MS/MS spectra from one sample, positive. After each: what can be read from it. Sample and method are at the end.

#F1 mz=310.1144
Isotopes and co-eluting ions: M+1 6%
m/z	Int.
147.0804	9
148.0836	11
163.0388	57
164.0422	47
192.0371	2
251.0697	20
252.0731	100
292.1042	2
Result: The ion is C19H17O4+. What was isolated is the M+1 isotope of that ion. Retention 206 s.

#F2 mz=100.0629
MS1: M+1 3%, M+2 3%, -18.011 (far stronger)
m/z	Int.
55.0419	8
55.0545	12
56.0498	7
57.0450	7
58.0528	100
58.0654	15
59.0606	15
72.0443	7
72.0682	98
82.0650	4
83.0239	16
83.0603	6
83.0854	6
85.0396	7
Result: Losses from the precursor: CO to 72.0682, C2H2O to 58.0528. Fragments with one fitting formula: 85.0396 C3H5N2O+, 83.0603 C4H7N2+, 72.0443 C3H6NO+, 59.0606 C2H7N2+, 58.0654 C3H8N+, 57.0450 C2H5N2+, 56.0498 C3H6N+, 55.0545 C4H7+. No confident formula. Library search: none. Retention 209 s.

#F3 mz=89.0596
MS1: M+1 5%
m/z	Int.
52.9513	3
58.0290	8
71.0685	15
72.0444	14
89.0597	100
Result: The ion is C4H9O2+. This ion alone may not settle the call. Retention 204 s.

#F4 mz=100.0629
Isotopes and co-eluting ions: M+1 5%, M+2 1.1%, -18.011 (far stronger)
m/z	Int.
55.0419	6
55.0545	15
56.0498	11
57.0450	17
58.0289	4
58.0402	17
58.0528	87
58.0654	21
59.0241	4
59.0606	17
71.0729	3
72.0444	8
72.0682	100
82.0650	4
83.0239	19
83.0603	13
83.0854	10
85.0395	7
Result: Losses from the precursor: CO to 72.0682, C2H2O to 58.0528. Fragments with one fitting formula: 85.0395 C3H5N2O+, 83.0603 C4H7N2+, 72.0444 C3H6NO+, 59.0606 C2H7N2+, 58.0654 C3H8N+, 57.0450 C2H5N2+, 56.0498 C3H6N+, 55.0545 C4H7+. No confident formula. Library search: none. Retention 201 s.

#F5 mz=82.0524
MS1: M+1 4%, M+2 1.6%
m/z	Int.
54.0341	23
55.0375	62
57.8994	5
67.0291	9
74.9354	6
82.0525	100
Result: Fragments with one fitting formula: 67.0291 C3H3N2+, 54.0341 C3H4N+. No confident formula. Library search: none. Retention 203 s.

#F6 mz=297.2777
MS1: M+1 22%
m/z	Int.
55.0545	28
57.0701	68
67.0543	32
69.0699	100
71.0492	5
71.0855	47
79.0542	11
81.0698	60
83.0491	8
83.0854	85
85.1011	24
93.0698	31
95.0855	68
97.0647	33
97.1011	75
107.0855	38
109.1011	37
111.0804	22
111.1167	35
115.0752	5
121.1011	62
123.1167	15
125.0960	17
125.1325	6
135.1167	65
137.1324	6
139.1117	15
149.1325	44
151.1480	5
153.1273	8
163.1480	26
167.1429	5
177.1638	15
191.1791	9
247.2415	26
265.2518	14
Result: Tentatively the lipid FA 18:1 methyl ester (C19H36O2, [M+H]+). Retention 201 s.
Peak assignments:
- m/z 55.0545 C4H7+
- m/z 57.0701 C4H9+
- m/z 67.0543 C5H7+
- m/z 69.0699 C5H9+
- m/z 71.0492 C4H7O+
- m/z 71.0855 C5H11+
- m/z 79.0542 C6H7+
- m/z 81.0698 C6H9+
- m/z 83.0491 C5H7O+
- m/z 83.0854 C6H11+
- m/z 85.1011 C6H13+
- m/z 93.0698 C7H9+
- m/z 95.0855 C7H11+
- m/z 97.0647 C6H9O+
- m/z 97.1011 C7H13+
- m/z 107.0855 C8H11+ (loss of C11H26O2)
- m/z 109.1011 C8H13+ (loss of C11H24O2)
- m/z 111.0804 C7H11O+ (loss of C12H26O)
- m/z 111.1167 C8H15+ (loss of C11H22O2)
- m/z 115.0752 C6H11O2+ (loss of C13H26)
- m/z 121.1011 C9H13+ (loss of C10H24O2)
- m/z 123.1167 C9H15+ (loss of C10H22O2)
- m/z 125.0960 C8H13O+ (loss of C11H24O)
- m/z 125.1325 C9H17+ (loss of C10H20O2)
- m/z 135.1167 C10H15+ (loss of C9H22O2)
- m/z 137.1324 C10H17+ (loss of C9H20O2)
- m/z 139.1117 C9H15O+ (loss of C10H22O)
- m/z 149.1325 C11H17+ (loss of C8H20O2)
- m/z 151.1480 C11H19+ (loss of C8H18O2)
- m/z 153.1273 C10H17O+ (loss of C9H20O)
- m/z 163.1480 C12H19+ (loss of C7H18O2)
- m/z 167.1429 C11H19O+ (loss of C8H18O)
- m/z 247.2415 C18H31+ (loss of CH6O2)
- m/z 265.2518 C18H33O+ (loss of CH4O)

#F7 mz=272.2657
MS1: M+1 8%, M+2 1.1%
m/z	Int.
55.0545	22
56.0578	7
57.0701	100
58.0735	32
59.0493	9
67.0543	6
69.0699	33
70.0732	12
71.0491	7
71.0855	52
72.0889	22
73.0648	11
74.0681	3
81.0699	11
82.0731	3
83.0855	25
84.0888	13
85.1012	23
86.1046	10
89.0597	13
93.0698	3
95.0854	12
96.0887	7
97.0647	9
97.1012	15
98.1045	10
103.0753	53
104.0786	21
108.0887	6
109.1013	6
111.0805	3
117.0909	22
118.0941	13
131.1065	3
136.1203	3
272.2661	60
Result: Ion C17H35O2+, likely [M+H]+ of C17H34O2; structure open. Class: Fatty Acyls. What was isolated is the M+1 isotope of that ion. Retention 206 s.

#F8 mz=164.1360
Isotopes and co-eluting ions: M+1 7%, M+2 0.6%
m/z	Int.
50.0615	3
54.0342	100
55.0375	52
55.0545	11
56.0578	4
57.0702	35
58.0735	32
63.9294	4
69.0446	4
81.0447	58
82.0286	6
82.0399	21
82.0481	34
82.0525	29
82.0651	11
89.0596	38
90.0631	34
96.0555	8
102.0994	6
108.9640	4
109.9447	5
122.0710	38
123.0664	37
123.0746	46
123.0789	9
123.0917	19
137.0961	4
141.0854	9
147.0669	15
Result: No confident formula. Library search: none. Retention 204 s.

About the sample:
Organism or sample type: Mus musculus
MS platform: Thermo Exactive Plus Orbitrap
This injection: material: bone marrow-derived macrophages; treatment: cystine starvation plus LPS; time: 9 h; genotype: wild type; method: HILIC, positive mode; chromatography: HILIC; XBridge BEH Amide (150 x 2.1mm, 2.5um)
Project: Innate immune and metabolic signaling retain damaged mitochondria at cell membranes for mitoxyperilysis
